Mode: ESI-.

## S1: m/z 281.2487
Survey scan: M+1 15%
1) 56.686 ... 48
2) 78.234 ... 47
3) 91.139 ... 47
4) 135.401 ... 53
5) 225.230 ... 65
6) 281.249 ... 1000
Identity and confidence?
The ion is C18H33O2-. This scan alone may not settle the call. It comes off at 7.8 min. Collision energy 77.

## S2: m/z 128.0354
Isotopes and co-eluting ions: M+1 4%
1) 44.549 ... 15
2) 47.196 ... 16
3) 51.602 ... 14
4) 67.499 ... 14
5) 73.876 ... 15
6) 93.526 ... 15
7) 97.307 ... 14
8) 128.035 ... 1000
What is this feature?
The ion is C5H6NO3-. This scan alone may not settle the call. It comes off at 7.8 min. Collision energy 77.

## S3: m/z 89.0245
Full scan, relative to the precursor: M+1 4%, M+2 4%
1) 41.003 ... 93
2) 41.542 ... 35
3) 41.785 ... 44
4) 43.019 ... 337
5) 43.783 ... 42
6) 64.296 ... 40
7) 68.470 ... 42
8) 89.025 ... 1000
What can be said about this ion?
The ion is C3H5O3-. It comes off at 7.8 min. Collision energy 77.
Fragment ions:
  41.003 C2HO-
  43.019 C2H3O-
  89.025 C3H5O3- (precursor)

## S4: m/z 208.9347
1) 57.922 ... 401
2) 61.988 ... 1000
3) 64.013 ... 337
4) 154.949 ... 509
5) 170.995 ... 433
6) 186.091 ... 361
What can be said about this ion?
Ion formula probably C5H3Cl2N2OS-. This scan alone may not settle the call. Much of the strong signal is not assigned to this ion. It comes off at 7.7 min. Collision energy 77.

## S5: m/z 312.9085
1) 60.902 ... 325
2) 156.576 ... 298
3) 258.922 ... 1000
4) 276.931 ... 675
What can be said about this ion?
Likely inorganic or metal-containing ion. This scan alone may not settle the call. It comes off at 7.8 min. Collision energy 77.

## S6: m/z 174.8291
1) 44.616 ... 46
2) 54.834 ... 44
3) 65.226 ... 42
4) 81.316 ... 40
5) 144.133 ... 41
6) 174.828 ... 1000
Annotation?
Likely inorganic or metal-containing ion. This scan alone may not settle the call. It comes off at 7.8 min. Collision energy 77.

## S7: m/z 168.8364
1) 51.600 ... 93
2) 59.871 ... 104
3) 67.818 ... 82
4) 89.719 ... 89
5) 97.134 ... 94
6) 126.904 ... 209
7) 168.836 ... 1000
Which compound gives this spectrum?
Likely inorganic or metal-containing ion. This scan alone may not settle the call. It comes off at 7.8 min. Collision energy 77.

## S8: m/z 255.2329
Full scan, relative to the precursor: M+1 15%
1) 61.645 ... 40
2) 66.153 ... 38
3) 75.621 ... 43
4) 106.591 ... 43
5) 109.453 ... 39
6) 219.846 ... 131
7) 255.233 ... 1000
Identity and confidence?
The ion is C16H31O2-. This scan alone may not settle the call. It comes off at 7.8 min. Collision energy 77.

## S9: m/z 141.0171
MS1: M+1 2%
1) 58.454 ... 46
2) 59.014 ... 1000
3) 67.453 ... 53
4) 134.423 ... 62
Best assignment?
Ion formula probably C4H6NaO4-. This ion alone may not settle the call. It comes off at 7.8 min. Collision energy 77.
Fragment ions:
  59.014 C2H3O2-

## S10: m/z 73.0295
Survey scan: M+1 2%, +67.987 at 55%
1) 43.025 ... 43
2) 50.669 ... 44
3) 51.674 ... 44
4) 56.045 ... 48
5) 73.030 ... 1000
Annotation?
The ion is C3H5O2-. This scan alone may not settle the call. It comes off at 7.8 min. Collision energy 77.

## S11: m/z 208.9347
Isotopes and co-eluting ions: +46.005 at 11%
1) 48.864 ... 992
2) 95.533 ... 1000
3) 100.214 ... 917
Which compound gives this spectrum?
Ion formula probably C5H3Cl2N2OS-. This scan alone may not settle the call. Much of the strong signal is not assigned to this ion. It comes off at 7.8 min. Collision energy 77.

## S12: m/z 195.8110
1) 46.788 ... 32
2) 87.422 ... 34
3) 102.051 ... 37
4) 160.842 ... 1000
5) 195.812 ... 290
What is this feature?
Likely inorganic or metal-containing ion. This scan alone may not settle the call. It comes off at 7.8 min. Collision energy 77.

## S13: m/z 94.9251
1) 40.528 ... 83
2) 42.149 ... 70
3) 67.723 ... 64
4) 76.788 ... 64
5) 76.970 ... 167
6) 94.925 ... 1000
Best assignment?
Likely inorganic or metal-containing ion. This scan alone may not settle the call. It comes off at 7.8 min. Collision energy 77.

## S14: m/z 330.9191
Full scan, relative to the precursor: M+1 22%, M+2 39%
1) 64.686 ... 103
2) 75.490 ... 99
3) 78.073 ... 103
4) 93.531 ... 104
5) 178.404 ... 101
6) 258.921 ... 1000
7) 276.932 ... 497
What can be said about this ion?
Likely inorganic or metal-containing ion. This scan alone may not settle the call. It comes off at 7.8 min. Collision energy 77.

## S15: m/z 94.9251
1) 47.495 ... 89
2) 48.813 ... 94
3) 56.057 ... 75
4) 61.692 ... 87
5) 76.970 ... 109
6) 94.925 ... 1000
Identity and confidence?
Likely inorganic or metal-containing ion. This scan alone may not settle the call. It comes off at 7.8 min. Collision energy 77.

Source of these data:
Instrument: Thermo Orbitrap Exploris 240
Sample: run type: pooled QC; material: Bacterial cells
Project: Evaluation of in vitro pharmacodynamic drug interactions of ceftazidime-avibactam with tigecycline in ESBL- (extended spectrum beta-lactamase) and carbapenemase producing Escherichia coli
